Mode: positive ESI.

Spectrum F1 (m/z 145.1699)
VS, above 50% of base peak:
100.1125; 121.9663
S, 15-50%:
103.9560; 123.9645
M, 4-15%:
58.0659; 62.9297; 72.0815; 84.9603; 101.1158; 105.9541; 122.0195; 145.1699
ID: C8H21N2+; most likely C8H20N2 as [M+H]+. No structure assigned. Some main peaks are unassigned, so the spectrum may be mixed. RT = 260 s

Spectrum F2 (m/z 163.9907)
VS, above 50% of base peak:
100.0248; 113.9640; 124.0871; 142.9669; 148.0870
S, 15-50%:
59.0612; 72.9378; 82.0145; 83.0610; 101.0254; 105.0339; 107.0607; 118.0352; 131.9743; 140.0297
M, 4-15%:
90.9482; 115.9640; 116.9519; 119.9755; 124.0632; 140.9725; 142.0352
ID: Probably not a sample metabolite as such: iron adduct ion, FeC5H6N3+. RT = 508 s

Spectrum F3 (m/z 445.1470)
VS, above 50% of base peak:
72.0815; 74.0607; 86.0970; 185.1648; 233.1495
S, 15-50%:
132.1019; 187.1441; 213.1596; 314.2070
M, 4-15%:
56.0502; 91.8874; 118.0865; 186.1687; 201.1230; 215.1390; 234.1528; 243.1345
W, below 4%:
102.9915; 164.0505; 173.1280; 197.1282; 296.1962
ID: By mass alone: 132.1019 C6H14NO2+, 86.0970 C5H12N+, 74.0607 C3H8NO+. Commonly read as 86.0970 (leucine or isoleucine immonium), though other structures fit. RT = 166 s

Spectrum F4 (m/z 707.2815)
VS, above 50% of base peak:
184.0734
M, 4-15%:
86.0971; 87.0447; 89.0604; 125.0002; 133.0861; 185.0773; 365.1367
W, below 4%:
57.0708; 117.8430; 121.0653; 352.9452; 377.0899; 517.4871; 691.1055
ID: By mass alone: 133.0861 C6H13O3+, 89.0604 C4H9O2+, 87.0447 C4H7O2+, 86.0971 C5H12N+. RT = 340 s

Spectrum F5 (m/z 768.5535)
VS, above 50% of base peak:
57.0707 [C4H9+]; 67.0549 [C5H7+]; 71.0862 [C5H11+]; 81.0705 [C6H9+]; 91.0547 [C7H7+]; 95.0860 [C7H11+]; 341.3049
S, 15-50%:
55.0550 [C4H7+]; 69.0706 [C5H9+]; 79.0549 [C6H7+]; 83.0861 [C6H11+]; 85.1018 [C6H13+]; 93.0704 [C7H9+]; 97.1017 [C7H13+]; 105.0703 [C8H9+]; 109.1016 [C8H13+]; 119.0857 [C9H11+]; 121.1016 [C9H13+]; 131.0856 [C10H11+]; 133.1012 [C10H13+]; 184.0733 [C5H15NO4P+]; 342.3080
ID: Composition C43H79NO8P+; not identified further. Class: Glycerophospholipids. RT = 497 s

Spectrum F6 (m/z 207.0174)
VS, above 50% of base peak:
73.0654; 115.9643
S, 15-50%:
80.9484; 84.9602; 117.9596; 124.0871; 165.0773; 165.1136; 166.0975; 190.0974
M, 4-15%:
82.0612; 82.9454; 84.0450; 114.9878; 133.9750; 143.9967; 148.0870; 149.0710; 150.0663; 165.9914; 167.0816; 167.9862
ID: Likely inorganic or metal-containing ion. RT = 405 s

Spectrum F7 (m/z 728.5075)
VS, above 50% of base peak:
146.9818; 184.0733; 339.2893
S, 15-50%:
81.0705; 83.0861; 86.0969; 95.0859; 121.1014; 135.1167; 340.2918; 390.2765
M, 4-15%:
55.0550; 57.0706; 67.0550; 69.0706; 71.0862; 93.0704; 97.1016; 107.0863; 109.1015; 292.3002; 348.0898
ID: By mass alone: 121.1014 C9H13+, 109.1015 C8H13+, 107.0863 C8H11+, 97.1016 C7H13+, 95.0859 C7H11+, 93.0704 C7H9+, 86.0969 C5H12N+, 83.0861 C6H11+, 81.0705 C6H9+, 71.0862 C5H11+. RT = 418 s

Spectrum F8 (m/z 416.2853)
VS, above 50% of base peak:
89.0602 [C4H9O2+]; 133.0860 [C6H13O3+]
S, 15-50%:
140.0682; 177.1123 [C8H17O4+]; 371.2280 [C16H35O9+ (loss of C2H7N)]
M, 4-15%:
70.0657; 87.0446 [C4H7O2+]; 90.0636; 91.8868; 101.0600 [C5H9O2+]; 116.0708; 372.2308; 416.2867 [precursor]
W, below 4%:
71.9974; 97.0024; 99.0339; 108.8898; 118.1532; 166.9565; 259.7141; 289.1204; 327.2017
ID: C18H42NO9+; most likely C18H38O9 as [M+NH4]+. No structure assigned. RT = 143 s.
Candidates for C18H38O9 [M+NH4]+, with the chance of each: 3,6,9,12,15,18,21,24-octaoxahexacosan-1-ol, CCOCCOCCOCCOCCOCCOCCOCCOCCO (41%); something else (59%)

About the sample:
Source: Homo sapiens
Acquired on: Q Exactive
Study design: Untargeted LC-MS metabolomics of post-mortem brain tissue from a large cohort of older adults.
Material: brain tissue
Dataset: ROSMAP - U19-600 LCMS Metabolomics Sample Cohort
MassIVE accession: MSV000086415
